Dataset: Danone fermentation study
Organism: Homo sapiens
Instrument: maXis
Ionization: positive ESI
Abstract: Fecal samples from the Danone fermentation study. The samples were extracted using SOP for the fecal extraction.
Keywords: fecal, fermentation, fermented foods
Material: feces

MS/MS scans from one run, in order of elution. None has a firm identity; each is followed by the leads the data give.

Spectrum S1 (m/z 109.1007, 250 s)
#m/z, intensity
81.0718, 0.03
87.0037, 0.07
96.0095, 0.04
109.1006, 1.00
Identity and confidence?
Ion formula C8H13+; adduct and structure open. This scan alone may not settle the call.

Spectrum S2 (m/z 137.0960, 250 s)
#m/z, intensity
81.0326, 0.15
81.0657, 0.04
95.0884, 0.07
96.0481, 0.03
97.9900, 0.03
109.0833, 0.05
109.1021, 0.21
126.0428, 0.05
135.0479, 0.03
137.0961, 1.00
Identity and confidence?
Ion formula C9H13O+; adduct and structure open. This scan alone may not settle the call.

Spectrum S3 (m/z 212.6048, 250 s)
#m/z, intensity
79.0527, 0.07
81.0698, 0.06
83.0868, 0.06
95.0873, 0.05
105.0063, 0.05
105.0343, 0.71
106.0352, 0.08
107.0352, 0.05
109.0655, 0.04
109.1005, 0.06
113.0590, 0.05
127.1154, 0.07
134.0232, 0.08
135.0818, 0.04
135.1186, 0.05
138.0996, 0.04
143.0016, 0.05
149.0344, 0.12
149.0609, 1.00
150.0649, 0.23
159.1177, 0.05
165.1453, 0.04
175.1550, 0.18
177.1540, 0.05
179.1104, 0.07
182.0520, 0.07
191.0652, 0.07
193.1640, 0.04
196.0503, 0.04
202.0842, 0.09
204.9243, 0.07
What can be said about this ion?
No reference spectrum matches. No formula scored well.

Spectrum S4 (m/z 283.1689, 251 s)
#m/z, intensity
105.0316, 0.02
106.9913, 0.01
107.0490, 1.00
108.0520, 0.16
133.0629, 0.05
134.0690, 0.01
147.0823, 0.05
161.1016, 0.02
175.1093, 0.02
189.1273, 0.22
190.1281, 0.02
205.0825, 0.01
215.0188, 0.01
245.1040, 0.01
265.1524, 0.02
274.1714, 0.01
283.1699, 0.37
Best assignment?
Ion C19H23O2+, likely [M+H]+ of C19H22O2; structure open. This scan alone may not settle the call. Confidence 0.73.
Peak formulas, by exact mass: m/z 283.1699 C19H23O2+ (precursor); m/z 189.1273 C13H17O+ loss of C6H6O; m/z 107.0490 C7H7O+

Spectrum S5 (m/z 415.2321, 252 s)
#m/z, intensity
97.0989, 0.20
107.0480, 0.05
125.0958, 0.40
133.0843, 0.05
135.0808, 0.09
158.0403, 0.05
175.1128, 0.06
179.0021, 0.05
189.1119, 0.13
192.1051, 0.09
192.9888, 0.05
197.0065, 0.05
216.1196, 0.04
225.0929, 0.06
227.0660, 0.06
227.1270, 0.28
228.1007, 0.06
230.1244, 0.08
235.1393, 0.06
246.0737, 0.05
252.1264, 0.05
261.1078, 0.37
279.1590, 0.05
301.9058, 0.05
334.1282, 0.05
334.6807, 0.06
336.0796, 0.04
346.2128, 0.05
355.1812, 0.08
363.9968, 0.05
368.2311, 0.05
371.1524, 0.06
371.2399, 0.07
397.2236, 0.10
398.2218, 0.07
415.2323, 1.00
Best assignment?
Ion formula C21H35O8+; adduct and structure open. This scan alone may not settle the call.

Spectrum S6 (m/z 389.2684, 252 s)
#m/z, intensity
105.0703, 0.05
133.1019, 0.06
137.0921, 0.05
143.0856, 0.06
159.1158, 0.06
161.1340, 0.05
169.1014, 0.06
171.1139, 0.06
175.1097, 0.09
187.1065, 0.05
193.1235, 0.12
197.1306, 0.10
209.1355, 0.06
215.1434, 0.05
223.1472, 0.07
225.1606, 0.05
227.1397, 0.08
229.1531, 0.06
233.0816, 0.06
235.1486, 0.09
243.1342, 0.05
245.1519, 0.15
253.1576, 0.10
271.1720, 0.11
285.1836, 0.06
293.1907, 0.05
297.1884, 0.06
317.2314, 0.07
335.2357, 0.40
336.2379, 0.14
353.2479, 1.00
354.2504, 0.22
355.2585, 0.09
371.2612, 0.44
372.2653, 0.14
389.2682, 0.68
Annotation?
Ion C24H37O4+, likely [M+H]+ of C24H36O4; structure open. This scan alone may not settle the call. Confidence 0.84.
Ranked candidates: 0.23 3,12-Diketocholanic acid, CC(CCC(=O)O)C1CCC2C3CCC4CC(=O)CCC4(C)C3CC(=O)C12C as [M+H]+; 0.07 9(11),(5beta)-Cholenic acid-3alpha-ol-12-one, CC(CCC(=O)O)C1CCC2C3CCC4CC(O)CCC4(C)C3=CC(=O)C12C as [M+H]+; 0.05 7-Ketodeoxycholic acid, CC(CCC(=O)O)C1CCC2C3C(=O)CC4CC(O)CCC4(C)C3CC(O)C12C as [M+H-H2O]+; 0.65 none of these
Peak formulas, by exact mass: m/z 389.2682 C24H37O4+ (precursor); m/z 353.2479 C24H33O2+ loss of 2 H2O; m/z 335.2357 C24H31O+ loss of 3 H2O; m/z 293.1907 C21H25O+ loss of C3H12O3; m/z 285.1836 C19H25O2+; m/z 245.1519 C16H21O2+; m/z 215.1434 C15H19O+; m/z 169.1014 C13H13+; m/z 159.1158 C12H15+; m/z 143.0856 C11H11+; m/z 105.0703 C8H9+

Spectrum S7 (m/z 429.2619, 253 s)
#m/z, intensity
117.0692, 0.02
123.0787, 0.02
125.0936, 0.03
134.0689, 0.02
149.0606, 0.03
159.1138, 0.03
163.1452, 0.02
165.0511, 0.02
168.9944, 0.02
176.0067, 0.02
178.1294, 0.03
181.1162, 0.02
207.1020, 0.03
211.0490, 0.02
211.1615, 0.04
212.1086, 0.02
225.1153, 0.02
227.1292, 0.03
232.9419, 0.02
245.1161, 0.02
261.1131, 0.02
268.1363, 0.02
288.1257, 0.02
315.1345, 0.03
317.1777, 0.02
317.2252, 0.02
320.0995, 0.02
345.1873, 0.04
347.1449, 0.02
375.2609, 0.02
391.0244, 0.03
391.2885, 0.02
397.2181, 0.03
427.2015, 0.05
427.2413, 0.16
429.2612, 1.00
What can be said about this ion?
Best ion formula, uncertain: C24H38NaO5+. This scan alone may not settle the call.

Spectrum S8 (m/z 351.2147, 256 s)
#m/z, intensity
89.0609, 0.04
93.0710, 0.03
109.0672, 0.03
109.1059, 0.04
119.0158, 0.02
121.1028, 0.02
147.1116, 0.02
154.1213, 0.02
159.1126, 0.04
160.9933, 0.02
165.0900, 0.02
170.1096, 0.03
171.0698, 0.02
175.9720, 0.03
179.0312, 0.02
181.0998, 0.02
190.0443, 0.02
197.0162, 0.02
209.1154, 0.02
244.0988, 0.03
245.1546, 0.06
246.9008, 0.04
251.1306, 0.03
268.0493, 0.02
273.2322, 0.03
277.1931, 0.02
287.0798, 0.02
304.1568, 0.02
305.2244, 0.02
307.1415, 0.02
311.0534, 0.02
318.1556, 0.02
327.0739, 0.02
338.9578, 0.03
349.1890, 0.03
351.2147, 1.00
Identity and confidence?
Best ion formula, uncertain: C20H31O5+. This scan alone may not settle the call.

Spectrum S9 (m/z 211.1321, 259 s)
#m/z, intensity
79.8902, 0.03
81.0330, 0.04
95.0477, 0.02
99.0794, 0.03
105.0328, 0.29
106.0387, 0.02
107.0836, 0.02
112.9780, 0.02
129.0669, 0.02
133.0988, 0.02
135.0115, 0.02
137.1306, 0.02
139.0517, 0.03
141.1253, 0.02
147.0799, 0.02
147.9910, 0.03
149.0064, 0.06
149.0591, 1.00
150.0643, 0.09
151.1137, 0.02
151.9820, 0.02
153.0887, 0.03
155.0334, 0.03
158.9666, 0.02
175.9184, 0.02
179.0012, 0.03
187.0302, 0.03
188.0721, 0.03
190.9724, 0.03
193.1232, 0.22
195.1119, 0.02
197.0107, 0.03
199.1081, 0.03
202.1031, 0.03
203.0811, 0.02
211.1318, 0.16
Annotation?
Ion C12H19O3+, likely [M+H]+ of C12H18O3; structure open. This scan alone may not settle the call. Confidence 0.79.
Peak formulas, by exact mass: m/z 211.1318 C12H19O3+ (precursor); m/z 149.0591 C9H9O2+ loss of C3H10O; m/z 105.0328 C7H5O+; m/z 81.0330 C5H5O+

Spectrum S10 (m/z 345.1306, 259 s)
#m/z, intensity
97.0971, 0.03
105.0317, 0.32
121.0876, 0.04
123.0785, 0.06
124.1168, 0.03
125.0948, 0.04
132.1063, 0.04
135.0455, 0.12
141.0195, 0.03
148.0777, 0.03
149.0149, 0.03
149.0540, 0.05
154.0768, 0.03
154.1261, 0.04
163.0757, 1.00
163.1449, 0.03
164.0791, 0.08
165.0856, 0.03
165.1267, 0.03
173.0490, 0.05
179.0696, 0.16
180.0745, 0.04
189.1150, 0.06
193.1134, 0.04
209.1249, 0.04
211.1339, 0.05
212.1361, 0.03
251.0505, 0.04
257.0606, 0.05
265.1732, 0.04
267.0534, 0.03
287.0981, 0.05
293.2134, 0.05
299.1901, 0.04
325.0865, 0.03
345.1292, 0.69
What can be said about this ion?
Best ion formula, uncertain: C17H22NaO6+. This scan alone may not settle the call. Confidence 0.81.
Peak formulas, by exact mass: m/z 345.1292 C17H22NaO6+ (precursor); m/z 179.0696 C10H11O3+; m/z 163.0757 C10H11O2+; m/z 125.0948 C8H13O+; m/z 123.0785 C6H12NaO+; m/z 105.0317 C5H6NaO+

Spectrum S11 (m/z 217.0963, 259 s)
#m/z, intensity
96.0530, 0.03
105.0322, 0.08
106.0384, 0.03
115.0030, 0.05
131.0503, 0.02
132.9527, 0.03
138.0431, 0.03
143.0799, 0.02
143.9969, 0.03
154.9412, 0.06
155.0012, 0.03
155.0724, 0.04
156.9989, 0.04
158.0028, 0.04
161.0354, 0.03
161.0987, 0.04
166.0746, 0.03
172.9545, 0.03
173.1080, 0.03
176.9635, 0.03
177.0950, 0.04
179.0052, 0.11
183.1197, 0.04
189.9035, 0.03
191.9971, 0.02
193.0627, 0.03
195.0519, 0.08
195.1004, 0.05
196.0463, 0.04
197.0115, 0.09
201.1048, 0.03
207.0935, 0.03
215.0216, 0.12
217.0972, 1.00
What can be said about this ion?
Ion formula C12H13N2O2+; adduct and structure open. This scan alone may not settle the call.

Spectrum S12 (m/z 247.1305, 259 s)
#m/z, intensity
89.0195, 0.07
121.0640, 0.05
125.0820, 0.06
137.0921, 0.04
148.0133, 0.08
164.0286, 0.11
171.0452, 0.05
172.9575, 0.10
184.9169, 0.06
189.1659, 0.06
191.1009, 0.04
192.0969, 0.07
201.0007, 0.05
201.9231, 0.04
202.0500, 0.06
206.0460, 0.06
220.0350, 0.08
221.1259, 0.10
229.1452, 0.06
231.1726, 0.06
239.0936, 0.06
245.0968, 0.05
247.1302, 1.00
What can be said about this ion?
Best ion formula, uncertain: C13H20NaO3+. This scan alone may not settle the call.

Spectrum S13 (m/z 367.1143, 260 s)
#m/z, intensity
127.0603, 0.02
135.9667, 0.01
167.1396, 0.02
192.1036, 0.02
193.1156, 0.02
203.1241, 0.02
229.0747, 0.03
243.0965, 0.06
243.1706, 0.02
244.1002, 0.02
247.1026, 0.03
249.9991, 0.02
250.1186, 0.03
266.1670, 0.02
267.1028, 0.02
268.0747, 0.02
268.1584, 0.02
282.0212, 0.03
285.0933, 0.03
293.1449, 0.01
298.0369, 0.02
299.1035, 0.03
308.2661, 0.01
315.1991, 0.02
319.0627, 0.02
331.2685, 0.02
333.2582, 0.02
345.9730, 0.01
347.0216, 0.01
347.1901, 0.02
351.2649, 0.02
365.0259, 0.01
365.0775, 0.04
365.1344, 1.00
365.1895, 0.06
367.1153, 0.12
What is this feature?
Best ion formula, uncertain: C19H20NaO6+. This scan alone may not settle the call. Much of the strong signal is not assigned to this ion.

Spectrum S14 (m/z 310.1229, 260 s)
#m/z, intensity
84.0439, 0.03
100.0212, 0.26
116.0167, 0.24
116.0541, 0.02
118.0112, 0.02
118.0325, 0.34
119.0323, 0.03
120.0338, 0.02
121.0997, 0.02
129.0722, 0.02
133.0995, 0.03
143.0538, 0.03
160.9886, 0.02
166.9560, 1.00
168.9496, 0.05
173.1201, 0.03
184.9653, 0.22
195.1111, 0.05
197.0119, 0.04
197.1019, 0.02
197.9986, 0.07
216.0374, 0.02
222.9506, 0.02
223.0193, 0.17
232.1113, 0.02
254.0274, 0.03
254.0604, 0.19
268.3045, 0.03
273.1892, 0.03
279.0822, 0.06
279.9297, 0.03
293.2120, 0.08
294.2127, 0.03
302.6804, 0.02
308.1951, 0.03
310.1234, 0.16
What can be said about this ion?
Ion C12H25NO4PS+, likely [M+H]+ of C12H24NO4PS; structure open. Confidence 0.81.
Peak formulas, by exact mass: m/z 310.1234 C12H25NO4PS+ (precursor); m/z 254.0604 C8H17NO4PS+ loss of C4H8; m/z 223.0193 C7H12O4PS+ loss of C5H13N; m/z 197.9986 C4H9NO4PS+; m/z 166.9560 C3H4O4PS+; m/z 118.0325 C4H8NOS+; m/z 116.0167 C4H6NOS+; m/z 100.0212 C4H6NS+

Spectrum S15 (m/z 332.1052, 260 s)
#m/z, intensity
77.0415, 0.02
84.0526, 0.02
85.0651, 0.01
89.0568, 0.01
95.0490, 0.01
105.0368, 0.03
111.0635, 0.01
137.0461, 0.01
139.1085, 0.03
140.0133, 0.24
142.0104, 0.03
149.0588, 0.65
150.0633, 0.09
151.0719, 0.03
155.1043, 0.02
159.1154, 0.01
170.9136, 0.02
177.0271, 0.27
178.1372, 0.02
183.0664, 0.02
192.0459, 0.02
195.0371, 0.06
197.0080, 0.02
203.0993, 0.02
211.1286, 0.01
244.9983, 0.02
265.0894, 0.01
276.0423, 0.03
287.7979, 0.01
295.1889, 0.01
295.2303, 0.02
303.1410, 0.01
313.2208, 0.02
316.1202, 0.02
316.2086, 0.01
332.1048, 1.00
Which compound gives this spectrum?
Ion C18H19ClNO3+, likely [M+H]+ of C18H18ClNO3; structure open. This scan alone may not settle the call. Confidence 0.73.
Peak formulas, by exact mass: m/z 332.1048 C18H19ClNO3+ (precursor); m/z 276.0423 C14H11ClNO3+ loss of C4H8; m/z 149.0588 C9H9O2+

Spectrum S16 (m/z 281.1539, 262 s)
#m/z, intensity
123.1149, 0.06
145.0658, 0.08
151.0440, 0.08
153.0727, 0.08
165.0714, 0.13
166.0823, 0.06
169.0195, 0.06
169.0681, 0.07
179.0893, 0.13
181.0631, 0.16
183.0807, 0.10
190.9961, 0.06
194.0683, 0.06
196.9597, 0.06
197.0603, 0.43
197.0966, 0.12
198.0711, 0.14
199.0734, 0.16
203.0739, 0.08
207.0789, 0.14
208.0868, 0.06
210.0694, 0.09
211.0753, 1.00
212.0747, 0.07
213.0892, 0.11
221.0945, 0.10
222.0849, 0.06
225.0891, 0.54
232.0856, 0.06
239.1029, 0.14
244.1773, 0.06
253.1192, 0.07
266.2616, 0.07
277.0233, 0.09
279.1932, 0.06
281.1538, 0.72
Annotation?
Ion C19H21O2+, likely [M+H]+ of C19H20O2; structure open. This scan alone may not settle the call. Confidence 0.87.
Ranked candidates: 0.41 Oc1ccc2cc1Oc1ccc(cc1)CCCC=CCC2 as [M+H]+; 0.03 Acerogenin B, Oc1ccc2cc1Oc1ccc(cc1)CCCCC(O)CC2 as [M+H-H2O]+; 0.56 none of these
Peak formulas, by exact mass: m/z 281.1538 C19H21O2+ (precursor); m/z 225.0891 C15H13O2+ loss of C4H8; m/z 221.0945 C16H13O+ loss of C3H8O; m/z 213.0892 C14H13O2+ loss of C5H8; m/z 211.0753 C14H11O2+ loss of C5H10; m/z 207.0789 C15H11O+ loss of C4H10O; m/z 197.0966 C14H13O+ loss of C5H8O; m/z 183.0807 C13H11O+ loss of C6H10O
